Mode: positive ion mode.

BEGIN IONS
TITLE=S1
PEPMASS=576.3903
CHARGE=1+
70.066 6 C4H8N+
81.070 3 C6H9+
85.029 7 C4H5O2+
91.039 4 C3H7O3+
97.028 3 C5H5O2+
107.086 3 C8H11+
109.101 4 C8H13+
114.092 4 C6H12NO+
121.101 4 C9H13+
124.112 4 C8H14N+
126.128 6 C8H16N+
133.101 4 C10H13+
145.101 3 C11H13+
147.117 5 C11H15+
157.102 11 C12H13+
159.117 5 C12H15+
253.195 10 C19H25+
299.055 6
313.071 6
325.071 3
337.071 3
351.087 3
353.066 10
379.082 22
397.092 7
415.102 3
558.380 13 C33H52NO6+ loss of H2O
576.390 100 C33H54NO7+ (precursor)
END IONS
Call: Composition C33H54NO7+; not identified further. (p = 0.97). It comes off at 512 s.

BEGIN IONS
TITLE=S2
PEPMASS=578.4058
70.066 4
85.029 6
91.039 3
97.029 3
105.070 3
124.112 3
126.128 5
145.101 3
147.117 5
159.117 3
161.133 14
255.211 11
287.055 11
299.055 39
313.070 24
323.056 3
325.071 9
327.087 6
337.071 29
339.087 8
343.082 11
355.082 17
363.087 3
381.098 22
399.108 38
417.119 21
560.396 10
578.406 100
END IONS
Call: Tentative composition C33H56NO7+. It comes off at 514 s.

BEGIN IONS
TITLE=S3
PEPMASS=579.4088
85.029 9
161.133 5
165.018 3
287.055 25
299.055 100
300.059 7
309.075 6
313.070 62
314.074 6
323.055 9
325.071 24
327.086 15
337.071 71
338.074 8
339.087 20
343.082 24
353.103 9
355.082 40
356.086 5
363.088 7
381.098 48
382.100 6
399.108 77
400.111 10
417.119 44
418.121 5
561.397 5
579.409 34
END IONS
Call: Composition C33H56NO7+; not identified further. The selected precursor is its M+1 isotope peak. It comes off at 514 s.

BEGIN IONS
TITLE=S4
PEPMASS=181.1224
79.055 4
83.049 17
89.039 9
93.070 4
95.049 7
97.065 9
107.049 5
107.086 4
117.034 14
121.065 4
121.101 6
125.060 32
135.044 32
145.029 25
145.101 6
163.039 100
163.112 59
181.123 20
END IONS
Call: Composition C11H17O2+; not identified further. Much of the strong signal is not assigned to this ion. It comes off at 515 s.

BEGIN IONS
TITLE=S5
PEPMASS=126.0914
70.065 3 C4H8N+ loss of C3H4O
79.055 4 C6H7+ loss of CH5NO
81.070 15 C6H9+ loss of CH3NO
83.086 6 C6H11+ loss of HNCO
84.045 1 C4H6NO+ loss of C3H6
84.053 1
84.081 1 C5H10N+ loss of C2H2O
84.960 4
91.054 2 C7H7+ loss of H2O + NH3
93.057 1
96.045 2 C5H6NO+ loss of C2H6
97.052 7
98.060 8 C5H8NO+ loss of C2H4
98.097 6 C6H12N+ loss of CO
98.984 24
102.970 1
108.081 11 C7H10N+ loss of H2O
109.065 20 C7H9O+ loss of NH3
126.091 100 C7H12NO+ (precursor)
END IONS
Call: Ion C7H12NO+, likely [M+H]+ of C7H11NO; structure open. (p = 0.89). It comes off at 515 s.

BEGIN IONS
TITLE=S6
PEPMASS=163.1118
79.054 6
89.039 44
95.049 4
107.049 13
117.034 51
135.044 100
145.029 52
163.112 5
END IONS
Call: Composition C11H15O+; not identified further. Much of the strong signal is not assigned to this ion. It comes off at 515 s.

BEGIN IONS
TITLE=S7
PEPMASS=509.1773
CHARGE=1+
255.077 4 C14H11N2O3+
269.092 4
273.087 3
283.108 8 C16H15N2O3+
293.092 3
311.102 22 C17H15N2O4+
329.113 42 C17H17N2O5+
347.124 100 C17H19N2O6+
END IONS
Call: Ion C23H29N2O11+, likely [M+H]+ of C23H28N2O11; structure open. (p = 0.76). It comes off at 516 s.

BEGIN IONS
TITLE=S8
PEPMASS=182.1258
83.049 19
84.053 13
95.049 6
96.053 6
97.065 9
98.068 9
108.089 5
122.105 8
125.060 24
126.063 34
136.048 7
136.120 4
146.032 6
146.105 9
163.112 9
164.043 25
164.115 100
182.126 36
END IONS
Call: Composition C11H17O2+; not identified further. The selected precursor is its M+1 isotope peak. It comes off at 516 s.

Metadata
Species named by the depositors: Solanum lycopersicum
Instrument: Q Exactive
Study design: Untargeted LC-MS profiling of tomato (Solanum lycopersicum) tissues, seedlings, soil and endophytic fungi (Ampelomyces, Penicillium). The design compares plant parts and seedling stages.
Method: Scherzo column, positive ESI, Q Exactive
Material: soil
Extract: methanol-water (1:1)
Study: Tomato Endophyte Positive Mode
